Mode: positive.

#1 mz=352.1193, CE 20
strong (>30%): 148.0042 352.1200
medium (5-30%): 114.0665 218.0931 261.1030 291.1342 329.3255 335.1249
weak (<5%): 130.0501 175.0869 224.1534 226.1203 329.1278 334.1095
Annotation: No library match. No formula scored well. Small ions: 130.0501 C5H8NO3+, 114.0665 C4H8N3O+.

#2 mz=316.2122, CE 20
strong (>30%): 316.2128 [C16H30NO5+ (precursor)]
medium (5-30%): 95.0856 [C7H11+] 113.0962 [C7H13O+] 122.0272 149.1324 [C11H17+] 188.1149 195.1383 [C12H19O2+] 232.9278 251.8990 257.1383 [C13H21O5+ (C3H9N lost)] 269.9088 275.0027 293.0131
weak (<5%): 130.0496 [C5H8NO3+]
Annotation: Best ion formula, uncertain: C16H30NO5+.
Structure candidates for C16H26O5 [M+NH4]+, most likely first: Artemether, COC1OC2OC3(C)CCC4C(C)CCC(C1C)C24OO3, p=0.16 | none of these, p=0.84

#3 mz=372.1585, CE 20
strong (>30%): 372.1586 [C19H23ClN5O+ (precursor)]
medium (5-30%): 176.0816 [C9H10N3O+ (piece *CCCn1nc2ccccn2c1=O)]
weak (<5%): 177.0851 195.0990 196.1024 197.1169
Annotation: Likely Trazodone, O=c1n(CCCN2CCN(c3cccc(Cl)c3)CC2)nc2ccccn12 (C19H22ClN5O, [M+H]+).
Structure candidates for C19H22ClN5O [M+H]+, most likely first: Trazodone, O=c1n(CCCN2CCN(c3cccc(Cl)c3)CC2)nc2ccccn12, p=0.82 | none of these, p=0.18

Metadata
Source given for the study: Homo sapiens
Data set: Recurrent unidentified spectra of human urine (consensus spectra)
